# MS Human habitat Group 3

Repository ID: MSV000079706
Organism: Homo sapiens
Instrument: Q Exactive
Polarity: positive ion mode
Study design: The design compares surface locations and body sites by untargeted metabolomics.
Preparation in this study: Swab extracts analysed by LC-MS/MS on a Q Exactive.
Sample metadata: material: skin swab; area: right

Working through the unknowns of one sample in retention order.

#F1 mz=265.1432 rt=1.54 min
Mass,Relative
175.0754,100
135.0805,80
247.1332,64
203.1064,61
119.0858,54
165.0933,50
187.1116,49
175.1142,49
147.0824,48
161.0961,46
Losses from the precursor: H2O to 247.1332, C6H10O4 to 119.0858. Low-mass fragments fit 119.0858 C9H11+. Formula: undetermined. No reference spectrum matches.

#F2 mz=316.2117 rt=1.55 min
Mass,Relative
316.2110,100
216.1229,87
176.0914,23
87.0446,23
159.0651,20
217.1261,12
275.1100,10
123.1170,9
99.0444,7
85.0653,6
Tentatively COC(=O)CCC(=O)OCCN1C(C)(C)CC(O)CC1(C)C (C16H29NO5, [M+H]+).
Assigned peaks: 316.2110: precursor; 216.1229: C10H18NO4+; 176.0914: C7H14NO4+; 159.0651: C7H11O4+; 123.1170: C9H15+; 99.0444: C5H7O2+; 87.0446: C4H7O2+; 85.0653: C5H9O+
Candidates for C16H29NO5 [M+H]+, with the chance of each: COC(=O)CCC(=O)OCCN1C(C)(C)CC(O)CC1(C)C, p=61%; C=C(CC(=O)OC)OOCCN1C(C)(C)CC(O)CC1(C)C, p=6%; COC(=O)CCC(=O)OCCN1C(C)(C)CCC(O)C1(C)C, p=3%; something else, p=30%

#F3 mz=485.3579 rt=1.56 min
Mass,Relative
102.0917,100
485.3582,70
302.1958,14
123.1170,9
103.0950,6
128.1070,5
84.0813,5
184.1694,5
[M+H]+ of C26H48N2O6, probably CC1(C)CC(OC(=O)CCC(=O)OC2CC(C)(C)N(CCO)C(C)(C)C2)CC(C)(C)N1CCO. Class: Piperidines.
Assigned peaks: 485.3582: precursor; 302.1958: C15H28NO5+ from *OC(=O)CCC(=O)OC1CC(C)(C)N(CCO)C(C)(C)C1; 184.1694: C11H22NO+ from *C1CC(C)(C)N(CCO)C(C)(C)C1; 128.1070: C7H14NO+; 123.1170: C9H15+; 102.0917: C5H12NO+; 84.0813: C5H10N+ tetrahydropyridinium (piperidine type)
Candidates for C26H48N2O6 [M+H]+, with the chance of each: CC1(C)CC(OC(=O)CCC(=O)OC2CC(C)(C)N(CCO)C(C)(C)C2)CC(C)(C)N1CCO, p=72%; CCON1C(C)(C)CC(OC(=O)CCC(=O)OC2CC(C)(C)N(OCC)C(C)(C)C2)CC1(C)C, p=4%; something else, p=24%

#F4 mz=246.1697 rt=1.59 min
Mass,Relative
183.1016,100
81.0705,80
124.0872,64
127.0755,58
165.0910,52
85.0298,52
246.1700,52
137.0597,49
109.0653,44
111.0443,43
Ion formula C12H24NO4+; adduct and structure open.

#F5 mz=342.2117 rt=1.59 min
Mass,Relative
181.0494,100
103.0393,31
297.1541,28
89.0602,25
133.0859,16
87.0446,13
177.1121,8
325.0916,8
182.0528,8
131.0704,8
Best ion formula, uncertain: C14H32NO8+.
Assigned peaks: 297.1541: C12H25O8+; 181.0494: C9H9O4+; 177.1121: C8H17O4+; 131.0704: C6H11O3+; 103.0393: C4H7O3+; 89.0602: C4H9O2+; 87.0446: C4H7O2+

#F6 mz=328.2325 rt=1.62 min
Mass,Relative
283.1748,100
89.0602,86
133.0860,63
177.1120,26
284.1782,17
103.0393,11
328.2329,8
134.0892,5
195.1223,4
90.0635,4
Tentatively CCOCCOCCOCCOCCOCCOCCO (C14H30O7, [M+NH4]+). Class: Organooxygen compounds.
Assigned peaks: 328.2329: precursor; 283.1748: C12H27O7+; 195.1223: C8H19O5+; 177.1120: C8H17O4+; 103.0393: C4H7O3+; 89.0602: C4H9O2+
Candidates for C14H30O7 [M+NH4]+, with the chance of each: CCOCCOCCOCCOCCOCCOCCO, p=62%; something else, p=38%

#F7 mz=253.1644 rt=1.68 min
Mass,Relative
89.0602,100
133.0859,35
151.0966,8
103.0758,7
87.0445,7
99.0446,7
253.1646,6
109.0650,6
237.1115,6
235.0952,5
Ion C11H25O6+, likely [M+H]+ of C11H24O6; structure open. A better scan would help confirm this.
Assigned peaks: 253.1646: precursor; 151.0966: C6H15O4+; 109.0650: C7H9O+; 103.0758: C5H11O2+; 99.0446: C5H7O2+; 89.0602: C4H9O2+; 87.0445: C4H7O2+

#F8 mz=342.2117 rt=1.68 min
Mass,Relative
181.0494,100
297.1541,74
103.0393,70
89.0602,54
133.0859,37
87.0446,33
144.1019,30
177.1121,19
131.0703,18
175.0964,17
Best ion formula, uncertain: C14H32NO8+.
Assigned peaks: 297.1541: C12H25O8+; 181.0494: C9H9O4+; 177.1121: C8H17O4+; 175.0964: C8H15O4+; 131.0703: C6H11O3+; 103.0393: C4H7O3+; 89.0602: C4H9O2+; 87.0446: C4H7O2+

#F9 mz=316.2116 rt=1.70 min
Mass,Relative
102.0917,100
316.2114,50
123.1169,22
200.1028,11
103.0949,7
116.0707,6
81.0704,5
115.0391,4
Ion C16H30NO5+, likely [M+H]+ of C16H29NO5; structure open.
Assigned peaks: 316.2114: precursor; 123.1169: C9H15+; 116.0707: C5H10NO2+; 115.0391: C5H7O3+; 102.0917: C5H12NO+; 81.0704: C6H9+
Candidates for C16H29NO5 [M+H]+, with the chance of each: COC(=O)CCC(=O)OCCN1C(C)(C)CC(O)CC1(C)C, p=13%; something else, p=87%

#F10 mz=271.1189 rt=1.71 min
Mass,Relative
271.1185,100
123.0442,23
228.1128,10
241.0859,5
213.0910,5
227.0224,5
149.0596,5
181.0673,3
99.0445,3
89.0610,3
Losses from the precursor: HNCO to 228.1128. Formula candidates: C14H15N4O2+ (score 0.60, explains 54%). Top candidate: [M+H]+ of C14H14N4O2. If C14H15N4O2+: assigned ions: 228.1128 C13H14N3O+, 149.0596 C9H9O2+, 123.0442 C7H7O2+, 99.0445 C5H7O2+. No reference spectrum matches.

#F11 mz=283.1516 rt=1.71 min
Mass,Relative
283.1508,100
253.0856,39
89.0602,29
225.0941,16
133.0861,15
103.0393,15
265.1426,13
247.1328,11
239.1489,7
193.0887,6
Best ion formula, uncertain: C13H24NaO5+.

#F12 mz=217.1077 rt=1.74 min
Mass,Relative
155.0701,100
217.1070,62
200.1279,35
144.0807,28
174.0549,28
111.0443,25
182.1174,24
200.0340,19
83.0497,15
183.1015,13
Ion formula C10H17O5+; adduct and structure open. A better scan would help confirm this.

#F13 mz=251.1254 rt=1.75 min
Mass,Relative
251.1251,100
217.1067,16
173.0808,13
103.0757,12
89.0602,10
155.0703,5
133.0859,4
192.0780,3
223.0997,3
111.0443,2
Ion C12H20NaO4+, likely [M+Na]+ of C12H20O4; structure open. A better scan would help confirm this.
Assigned peaks: 251.1251: precursor; 173.0808: C8H13O4+; 155.0703: C8H11O3+; 111.0443: C6H7O2+; 103.0757: C5H11O2+; 89.0602: C4H9O2+

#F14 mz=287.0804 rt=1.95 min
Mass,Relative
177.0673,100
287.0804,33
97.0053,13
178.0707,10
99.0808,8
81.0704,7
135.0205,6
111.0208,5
[M+H]+ of C9H20O6P2, probably CCC1(COP(C)(=O)OC)COP(C)(=O)OC1. Class: Organooxygen compounds.
Assigned peaks: 287.0804: precursor; 177.0673: C7H14O3P+ from *CC1(CC)COP(C)(=O)OC1; 135.0205: C4H8O3P+; 111.0208: C2H8O3P+; 99.0808: C6H11O+; 97.0053: CH6O3P+; 81.0704: C6H9+
Candidates for C9H20O6P2 [M+H]+, with the chance of each: CCC1(COP(C)(=O)OC)COP(C)(=O)OC1, p=78%; something else, p=22%

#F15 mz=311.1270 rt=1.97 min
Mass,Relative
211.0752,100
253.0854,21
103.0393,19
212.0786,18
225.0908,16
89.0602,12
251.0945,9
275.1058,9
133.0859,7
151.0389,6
Best ion formula, uncertain: C19H19O4+. This spectrum alone may not be enough to confirm it.
Assigned peaks: 275.1058: C19H15O2+; 253.0854: C16H13O3+; 225.0908: C15H13O2+; 211.0752: C14H11O2+; 151.0389: C8H7O3+; 103.0393: C4H7O3+
